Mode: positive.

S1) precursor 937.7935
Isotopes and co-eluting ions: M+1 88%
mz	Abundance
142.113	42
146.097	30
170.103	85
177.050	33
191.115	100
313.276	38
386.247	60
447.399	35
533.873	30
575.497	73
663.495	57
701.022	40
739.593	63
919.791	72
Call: Ion formula probably C59H105N2O6+. Another ion of the same compound would help confirm this. (p = 0.89). Elutes at 8.0 min. Energy setting: 20.
Fragment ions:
  919.791 C59H103N2O5+ (H2O lost)
  739.593 C46H79N2O5+ (C13H26O lost)
  447.399 C33H51+
  386.247 C27H32NO+
  177.050 C5H9N2O5+
  146.097 C10H12N+

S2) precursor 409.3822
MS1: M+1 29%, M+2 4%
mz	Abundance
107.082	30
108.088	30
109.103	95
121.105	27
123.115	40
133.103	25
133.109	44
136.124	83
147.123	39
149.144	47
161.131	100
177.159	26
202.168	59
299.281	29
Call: Ion formula probably C30H49+. Some main peaks are unassigned, so the spectrum may be mixed. Elutes at 8.2 min. Energy setting: 20.

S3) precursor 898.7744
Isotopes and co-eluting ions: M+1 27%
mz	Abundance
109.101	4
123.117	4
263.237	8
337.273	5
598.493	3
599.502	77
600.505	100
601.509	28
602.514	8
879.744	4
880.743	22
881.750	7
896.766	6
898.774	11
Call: The ion is C57H102NO6+. What was isolated is the M+2 isotope of that ion. Elutes at 8.0 min. Energy setting: 20.

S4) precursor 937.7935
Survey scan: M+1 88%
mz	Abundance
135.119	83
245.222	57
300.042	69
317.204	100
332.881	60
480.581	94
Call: Ion formula probably C59H105N2O6+. Another ion of the same compound would help confirm this. Some main peaks are unassigned, so the spectrum may be mixed. Elutes at 8.0 min. Energy setting: 20.

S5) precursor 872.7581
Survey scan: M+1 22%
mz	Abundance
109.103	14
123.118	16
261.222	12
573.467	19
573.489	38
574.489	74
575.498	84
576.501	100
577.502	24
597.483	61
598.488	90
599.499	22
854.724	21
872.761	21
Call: The ion is C55H100NO6+. What was isolated is the M+2 isotope of that ion. Elutes at 8.0 min. Energy setting: 20.

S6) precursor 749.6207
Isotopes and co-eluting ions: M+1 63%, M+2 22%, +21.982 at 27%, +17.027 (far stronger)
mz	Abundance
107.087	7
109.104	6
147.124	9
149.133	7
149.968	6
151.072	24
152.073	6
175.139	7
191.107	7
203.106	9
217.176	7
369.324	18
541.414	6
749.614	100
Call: By mass alone: 149.133 C11H17+, 147.124 C5H15N4O+. No formula scored well. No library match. Elutes at 7.9 min. Energy setting: 20.

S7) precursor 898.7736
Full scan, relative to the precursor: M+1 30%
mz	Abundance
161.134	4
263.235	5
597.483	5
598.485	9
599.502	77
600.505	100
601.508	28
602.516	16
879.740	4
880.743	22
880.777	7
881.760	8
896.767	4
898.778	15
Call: The ion is C57H102NO6+. What was isolated is the M+2 isotope of that ion. Elutes at 8.0 min. Energy setting: 20.

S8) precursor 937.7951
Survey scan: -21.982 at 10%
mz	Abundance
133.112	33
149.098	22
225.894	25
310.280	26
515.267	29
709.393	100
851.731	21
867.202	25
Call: The ion is C59H105N2O6+. Another ion of the same compound would help confirm this. Some main peaks are unassigned, so the spectrum may be mixed. Elutes at 8.1 min. Energy setting: 20.

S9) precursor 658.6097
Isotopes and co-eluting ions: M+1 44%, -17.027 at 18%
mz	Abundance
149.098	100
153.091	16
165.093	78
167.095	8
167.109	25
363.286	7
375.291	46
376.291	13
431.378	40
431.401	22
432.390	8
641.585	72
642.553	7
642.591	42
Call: Ion formula probably C43H80NO3+. The call may need more than this one scan. Elutes at 8.1 min. Energy setting: 20.

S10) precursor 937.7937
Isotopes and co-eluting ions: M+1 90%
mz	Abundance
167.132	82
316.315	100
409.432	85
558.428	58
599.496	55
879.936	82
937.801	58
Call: The ion is C59H105N2O6+. Another ion of the same compound would help confirm this. Elutes at 8.0 min. Energy setting: 20.

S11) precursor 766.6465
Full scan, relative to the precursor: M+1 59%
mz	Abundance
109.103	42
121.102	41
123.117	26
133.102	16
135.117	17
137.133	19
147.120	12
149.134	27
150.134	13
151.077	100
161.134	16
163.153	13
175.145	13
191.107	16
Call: Ion formula probably C53H84NO2+. This scan alone may not settle the call. Elutes at 7.9 min. Energy setting: 20.

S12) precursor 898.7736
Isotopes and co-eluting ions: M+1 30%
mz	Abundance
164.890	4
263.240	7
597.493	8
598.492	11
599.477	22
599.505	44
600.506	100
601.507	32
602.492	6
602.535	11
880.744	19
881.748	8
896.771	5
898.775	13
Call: The ion is C57H102NO6+. What was isolated is the M+2 isotope of that ion. Elutes at 8.1 min. Energy setting: 20.

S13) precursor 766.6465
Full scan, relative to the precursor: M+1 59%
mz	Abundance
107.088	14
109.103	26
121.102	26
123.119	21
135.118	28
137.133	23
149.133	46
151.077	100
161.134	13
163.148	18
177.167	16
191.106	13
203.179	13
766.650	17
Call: Ion formula probably C53H84NO2+. This scan alone may not settle the call. Elutes at 7.9 min. Energy setting: 20.

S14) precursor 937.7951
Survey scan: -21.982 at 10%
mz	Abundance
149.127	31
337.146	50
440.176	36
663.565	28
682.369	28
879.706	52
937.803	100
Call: Ion formula probably C59H105N2O6+. Another ion of the same compound would help confirm this. Elutes at 8.0 min. Energy setting: 20.

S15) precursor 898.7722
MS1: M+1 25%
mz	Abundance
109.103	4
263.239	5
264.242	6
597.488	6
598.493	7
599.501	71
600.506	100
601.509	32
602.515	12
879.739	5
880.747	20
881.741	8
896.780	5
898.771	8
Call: Ion formula probably C57H102NO6+. Elutes at 8.0 min. Energy setting: 20.

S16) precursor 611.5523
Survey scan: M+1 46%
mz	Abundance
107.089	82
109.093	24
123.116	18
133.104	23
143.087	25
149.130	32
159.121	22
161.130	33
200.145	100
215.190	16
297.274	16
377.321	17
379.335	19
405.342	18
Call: By mass alone: 123.116 C9H15+. No formula scored well. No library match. Elutes at 7.9 min. Energy setting: 20.

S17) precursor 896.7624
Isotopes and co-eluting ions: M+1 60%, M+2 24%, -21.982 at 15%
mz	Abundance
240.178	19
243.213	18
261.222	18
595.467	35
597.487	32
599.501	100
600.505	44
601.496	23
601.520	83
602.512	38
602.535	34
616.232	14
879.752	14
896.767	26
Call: Ion formula probably C57H102NO6+. Class: Glycerolipids. (p = 0.86). Elutes at 8.1 min. Energy setting: 20.
Fragment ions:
  896.767 precursor
  602.535 C35H72NO6+
  602.512 C38H68NO4+
  601.520 C39H69O4+
  599.501 C39H67O4+
  597.487 C39H65O4+
  261.222 C18H29O+

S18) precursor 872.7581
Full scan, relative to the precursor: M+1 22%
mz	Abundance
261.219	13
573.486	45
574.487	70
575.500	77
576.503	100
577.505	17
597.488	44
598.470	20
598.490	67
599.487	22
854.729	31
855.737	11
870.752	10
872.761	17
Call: The ion is C55H100NO6+. What was isolated is the M+2 isotope of that ion. Elutes at 8.0 min. Energy setting: 20.

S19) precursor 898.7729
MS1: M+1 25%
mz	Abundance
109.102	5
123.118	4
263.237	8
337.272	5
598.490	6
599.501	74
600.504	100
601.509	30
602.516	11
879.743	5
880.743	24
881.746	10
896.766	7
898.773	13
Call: The ion is C57H102NO6+. What was isolated is the M+2 isotope of that ion. Elutes at 8.0 min. Energy setting: 20.

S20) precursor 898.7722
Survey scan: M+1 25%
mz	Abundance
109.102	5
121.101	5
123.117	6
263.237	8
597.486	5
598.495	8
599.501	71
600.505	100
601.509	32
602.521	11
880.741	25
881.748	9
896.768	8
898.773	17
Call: The ion is C57H102NO6+. What was isolated is the M+2 isotope of that ion. Elutes at 8.0 min. Energy setting: 20.

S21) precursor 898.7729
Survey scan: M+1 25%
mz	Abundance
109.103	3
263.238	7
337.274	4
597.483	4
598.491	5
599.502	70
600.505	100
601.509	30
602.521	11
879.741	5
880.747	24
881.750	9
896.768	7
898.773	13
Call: The ion is C57H102NO6+. What was isolated is the M+2 isotope of that ion. Elutes at 8.0 min. Energy setting: 20.

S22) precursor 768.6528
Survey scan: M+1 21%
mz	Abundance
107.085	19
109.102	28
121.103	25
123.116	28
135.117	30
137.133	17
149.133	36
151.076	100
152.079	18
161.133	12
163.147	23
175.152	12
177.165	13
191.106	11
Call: Likely formula C53H80O2 ([M+NH4]+, ion C53H84NO2+). What was isolated is the M+2 isotope of that ion. (p = 0.70). Elutes at 7.9 min. Energy setting: 20.

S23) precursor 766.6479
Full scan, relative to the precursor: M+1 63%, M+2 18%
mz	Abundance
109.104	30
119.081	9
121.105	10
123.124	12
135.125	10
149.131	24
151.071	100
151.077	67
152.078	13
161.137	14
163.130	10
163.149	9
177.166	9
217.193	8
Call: Ion formula probably C53H84NO2+. This scan alone may not settle the call. Some main peaks are unassigned, so the spectrum may be mixed. Elutes at 8.0 min. Energy setting: 20.

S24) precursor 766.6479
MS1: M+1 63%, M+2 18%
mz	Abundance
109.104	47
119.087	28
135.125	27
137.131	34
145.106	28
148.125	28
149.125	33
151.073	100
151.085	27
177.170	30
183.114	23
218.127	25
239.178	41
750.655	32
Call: Ion formula probably C53H84NO2+. This scan alone may not settle the call. Some main peaks are unassigned, so the spectrum may be mixed. Elutes at 8.0 min. Energy setting: 20.

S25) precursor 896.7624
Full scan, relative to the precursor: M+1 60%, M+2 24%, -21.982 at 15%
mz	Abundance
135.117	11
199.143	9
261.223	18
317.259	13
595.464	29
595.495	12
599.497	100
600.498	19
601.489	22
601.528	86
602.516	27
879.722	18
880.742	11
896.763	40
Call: Ion formula probably C57H102NO6+. This scan alone may not settle the call. Elutes at 8.1 min. Energy setting: 20.

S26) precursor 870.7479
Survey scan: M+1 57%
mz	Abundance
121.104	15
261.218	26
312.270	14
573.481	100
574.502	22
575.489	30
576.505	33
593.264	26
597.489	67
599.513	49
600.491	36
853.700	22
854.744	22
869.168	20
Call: The ion is C55H100NO6+. Elutes at 8.1 min. Energy setting: 20.

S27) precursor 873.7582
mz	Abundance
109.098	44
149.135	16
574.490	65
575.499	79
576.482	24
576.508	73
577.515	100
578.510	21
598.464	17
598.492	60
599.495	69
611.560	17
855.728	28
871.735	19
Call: Ion formula probably C54H101N2O6+. Another ion of the same compound would help confirm this. (p = 0.69). Elutes at 7.9 min. Energy setting: 20.
Fragment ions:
  855.728 C54H97NO6+•
  611.560 C38H75O5+
  599.495 C34H67N2O6+
  576.482 C35H64N2O4+•

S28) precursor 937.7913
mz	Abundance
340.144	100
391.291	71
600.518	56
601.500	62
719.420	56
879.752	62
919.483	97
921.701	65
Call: Ion formula probably C59H105N2O6+. Another ion of the same compound would help confirm this. (p = 0.73). Elutes at 8.0 min. Energy setting: 20.
Fragment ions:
  879.752 C56H99N2O5+ (C3H6O lost)
  600.518 C35H70NO6+

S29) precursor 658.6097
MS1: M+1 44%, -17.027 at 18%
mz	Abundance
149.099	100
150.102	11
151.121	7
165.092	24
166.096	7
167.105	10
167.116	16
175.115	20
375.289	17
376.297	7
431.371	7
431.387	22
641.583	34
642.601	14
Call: Ion formula probably C43H80NO3+. The call may need more than this one scan. Some main peaks are unassigned, so the spectrum may be mixed. Elutes at 8.1 min. Energy setting: 20.

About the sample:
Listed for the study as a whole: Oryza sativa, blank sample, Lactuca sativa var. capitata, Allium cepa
Mass spectrometer: Waters Xevo G2 Q-Tof
This injection: tissue: leaf, stem; organism: Glehnia littoralis
Title: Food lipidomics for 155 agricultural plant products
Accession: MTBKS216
